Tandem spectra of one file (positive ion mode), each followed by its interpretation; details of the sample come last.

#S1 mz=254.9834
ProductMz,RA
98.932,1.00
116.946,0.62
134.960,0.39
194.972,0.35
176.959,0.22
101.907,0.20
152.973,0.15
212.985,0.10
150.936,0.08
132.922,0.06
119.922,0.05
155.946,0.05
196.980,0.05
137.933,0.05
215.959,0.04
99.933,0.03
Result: Likely inorganic or metal-containing ion. Confidence 0.80. RT = 2.8 min

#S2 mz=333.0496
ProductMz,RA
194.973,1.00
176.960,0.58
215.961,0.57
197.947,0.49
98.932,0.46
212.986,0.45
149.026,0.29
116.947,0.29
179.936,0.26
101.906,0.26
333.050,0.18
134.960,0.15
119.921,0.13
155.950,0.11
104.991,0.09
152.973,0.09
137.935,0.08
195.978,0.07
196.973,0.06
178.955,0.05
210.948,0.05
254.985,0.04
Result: Likely inorganic or metal-containing ion. Confidence 0.80. RT = 3.4 min

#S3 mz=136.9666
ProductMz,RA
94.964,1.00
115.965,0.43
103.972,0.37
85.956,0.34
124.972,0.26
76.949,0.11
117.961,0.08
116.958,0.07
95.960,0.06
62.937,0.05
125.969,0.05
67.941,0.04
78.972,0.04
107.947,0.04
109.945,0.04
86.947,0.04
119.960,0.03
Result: Likely inorganic or metal-containing ion. Confidence 0.80. RT = 3.5 min

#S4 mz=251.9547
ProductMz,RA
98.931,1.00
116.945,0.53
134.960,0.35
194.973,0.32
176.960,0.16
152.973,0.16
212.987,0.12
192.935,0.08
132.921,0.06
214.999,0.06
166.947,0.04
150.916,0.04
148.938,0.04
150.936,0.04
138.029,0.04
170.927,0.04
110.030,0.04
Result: Likely inorganic or metal-containing ion. Confidence 0.80. RT = 3.6 min

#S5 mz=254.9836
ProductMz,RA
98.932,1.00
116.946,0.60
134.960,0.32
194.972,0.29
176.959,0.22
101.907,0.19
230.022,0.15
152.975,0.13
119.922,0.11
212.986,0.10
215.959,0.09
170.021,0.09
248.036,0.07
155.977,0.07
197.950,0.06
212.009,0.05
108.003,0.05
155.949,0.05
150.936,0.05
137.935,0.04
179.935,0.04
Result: Likely inorganic or metal-containing ion. Confidence 0.80. RT = 3.3 min

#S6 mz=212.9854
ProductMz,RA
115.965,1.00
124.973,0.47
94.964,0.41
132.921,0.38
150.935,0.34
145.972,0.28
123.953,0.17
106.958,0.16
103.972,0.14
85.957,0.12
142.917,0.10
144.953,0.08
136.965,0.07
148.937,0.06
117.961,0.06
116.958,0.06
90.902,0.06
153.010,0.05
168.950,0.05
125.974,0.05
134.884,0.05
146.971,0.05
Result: Likely inorganic or metal-containing ion. Confidence 0.80. RT = 2.1 min

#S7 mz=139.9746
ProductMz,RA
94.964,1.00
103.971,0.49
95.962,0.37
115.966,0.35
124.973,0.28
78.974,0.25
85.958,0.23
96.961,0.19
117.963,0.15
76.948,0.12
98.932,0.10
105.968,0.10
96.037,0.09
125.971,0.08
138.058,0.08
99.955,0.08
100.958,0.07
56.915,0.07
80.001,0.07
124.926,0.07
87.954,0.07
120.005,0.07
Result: Likely inorganic or metal-containing ion. Confidence 0.80. RT = 3.2 min

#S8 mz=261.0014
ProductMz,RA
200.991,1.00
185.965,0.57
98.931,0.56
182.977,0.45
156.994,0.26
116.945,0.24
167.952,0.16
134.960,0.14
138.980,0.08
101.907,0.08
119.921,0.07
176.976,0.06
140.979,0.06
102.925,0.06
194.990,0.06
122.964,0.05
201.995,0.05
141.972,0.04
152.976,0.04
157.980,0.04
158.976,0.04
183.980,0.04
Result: Likely inorganic or metal-containing ion. Confidence 0.80. RT = 2.5 min

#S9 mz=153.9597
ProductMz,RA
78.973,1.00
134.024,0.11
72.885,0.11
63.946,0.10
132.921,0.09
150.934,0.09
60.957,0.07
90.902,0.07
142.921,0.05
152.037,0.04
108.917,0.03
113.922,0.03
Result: Likely inorganic or metal-containing ion. Confidence 0.80. RT = 2.5 min

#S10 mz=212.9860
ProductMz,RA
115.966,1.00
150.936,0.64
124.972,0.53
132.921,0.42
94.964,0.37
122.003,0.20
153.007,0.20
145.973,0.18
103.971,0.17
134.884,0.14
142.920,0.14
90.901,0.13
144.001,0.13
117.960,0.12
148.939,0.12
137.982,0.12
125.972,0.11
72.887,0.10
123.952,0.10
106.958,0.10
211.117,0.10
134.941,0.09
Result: Likely inorganic or metal-containing ion. Confidence 0.80. RT = 2.9 min

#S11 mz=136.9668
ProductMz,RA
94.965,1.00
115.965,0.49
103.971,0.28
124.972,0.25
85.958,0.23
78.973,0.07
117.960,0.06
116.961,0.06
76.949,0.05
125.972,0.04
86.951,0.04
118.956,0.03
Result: Likely inorganic or metal-containing ion. Confidence 0.80. RT = 2.3 min

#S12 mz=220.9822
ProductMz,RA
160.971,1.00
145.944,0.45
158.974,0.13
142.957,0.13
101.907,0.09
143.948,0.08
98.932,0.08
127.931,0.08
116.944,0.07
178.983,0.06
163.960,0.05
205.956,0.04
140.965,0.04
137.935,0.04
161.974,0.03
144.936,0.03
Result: Likely inorganic or metal-containing ion. Confidence 0.80. RT = 3.3 min

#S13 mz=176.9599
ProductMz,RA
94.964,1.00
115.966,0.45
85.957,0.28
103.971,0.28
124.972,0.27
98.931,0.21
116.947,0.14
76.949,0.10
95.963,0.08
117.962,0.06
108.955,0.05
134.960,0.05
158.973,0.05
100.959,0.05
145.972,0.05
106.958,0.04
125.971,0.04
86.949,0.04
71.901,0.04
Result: Likely inorganic or metal-containing ion. Confidence 0.80. RT = 3.1 min

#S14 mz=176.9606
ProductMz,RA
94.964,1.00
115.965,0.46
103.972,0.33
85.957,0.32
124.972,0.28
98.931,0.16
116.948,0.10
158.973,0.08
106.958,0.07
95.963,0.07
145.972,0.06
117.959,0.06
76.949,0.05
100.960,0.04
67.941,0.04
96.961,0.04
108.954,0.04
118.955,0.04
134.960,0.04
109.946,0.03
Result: Likely inorganic or metal-containing ion. Confidence 0.80. RT = 2.4 min

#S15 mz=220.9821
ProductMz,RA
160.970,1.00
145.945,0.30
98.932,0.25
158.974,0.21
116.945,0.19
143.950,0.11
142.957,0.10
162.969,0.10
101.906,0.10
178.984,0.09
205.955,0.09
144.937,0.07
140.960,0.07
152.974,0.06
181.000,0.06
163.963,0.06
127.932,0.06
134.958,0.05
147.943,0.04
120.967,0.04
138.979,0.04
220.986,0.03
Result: Likely inorganic or metal-containing ion. Confidence 0.80. RT = 2.5 min

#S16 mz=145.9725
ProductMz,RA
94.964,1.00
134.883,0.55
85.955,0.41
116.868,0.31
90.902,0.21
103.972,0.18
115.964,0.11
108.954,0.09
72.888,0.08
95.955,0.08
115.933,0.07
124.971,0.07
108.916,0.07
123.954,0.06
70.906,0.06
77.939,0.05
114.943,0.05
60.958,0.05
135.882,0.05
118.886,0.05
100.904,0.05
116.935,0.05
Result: Likely inorganic or metal-containing ion. Confidence 0.80. RT = 3.2 min

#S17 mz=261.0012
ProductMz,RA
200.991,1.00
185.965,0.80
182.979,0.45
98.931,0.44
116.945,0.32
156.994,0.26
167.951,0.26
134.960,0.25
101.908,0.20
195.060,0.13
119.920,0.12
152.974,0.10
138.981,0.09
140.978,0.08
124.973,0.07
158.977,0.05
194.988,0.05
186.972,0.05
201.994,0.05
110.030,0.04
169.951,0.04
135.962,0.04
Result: Likely inorganic or metal-containing ion. Confidence 0.80. RT = 3.1 min

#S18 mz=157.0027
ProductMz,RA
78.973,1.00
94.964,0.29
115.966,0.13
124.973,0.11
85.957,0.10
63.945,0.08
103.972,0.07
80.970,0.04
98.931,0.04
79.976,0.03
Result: Likely inorganic or metal-containing ion. Confidence 0.80. RT = 2.2 min

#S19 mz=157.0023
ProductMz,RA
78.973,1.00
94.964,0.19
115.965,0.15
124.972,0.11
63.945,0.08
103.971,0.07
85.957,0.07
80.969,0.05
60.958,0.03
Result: Likely inorganic or metal-containing ion. Confidence 0.80. RT = 3.6 min

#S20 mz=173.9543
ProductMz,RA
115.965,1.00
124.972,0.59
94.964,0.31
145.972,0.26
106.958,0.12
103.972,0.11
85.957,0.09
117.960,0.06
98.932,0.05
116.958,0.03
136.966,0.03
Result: Likely inorganic or metal-containing ion. Confidence 0.80. RT = 2.4 min

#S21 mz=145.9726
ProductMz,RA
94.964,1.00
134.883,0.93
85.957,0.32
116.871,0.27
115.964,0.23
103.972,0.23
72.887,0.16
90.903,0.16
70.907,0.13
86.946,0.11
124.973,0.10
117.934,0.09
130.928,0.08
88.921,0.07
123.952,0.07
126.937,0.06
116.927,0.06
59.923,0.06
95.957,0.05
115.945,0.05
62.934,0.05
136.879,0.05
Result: Likely inorganic or metal-containing ion. Confidence 0.80. RT = 2.7 min

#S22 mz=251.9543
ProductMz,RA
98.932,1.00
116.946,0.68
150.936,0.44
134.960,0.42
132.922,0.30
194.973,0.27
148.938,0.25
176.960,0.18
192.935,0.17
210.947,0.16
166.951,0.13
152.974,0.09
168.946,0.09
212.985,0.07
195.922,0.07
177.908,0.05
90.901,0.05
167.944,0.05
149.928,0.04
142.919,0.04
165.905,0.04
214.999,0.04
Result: Likely inorganic or metal-containing ion. Confidence 0.80. RT = 2.3 min

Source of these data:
MS platform: impact HD
Run type: pooled QC
Project: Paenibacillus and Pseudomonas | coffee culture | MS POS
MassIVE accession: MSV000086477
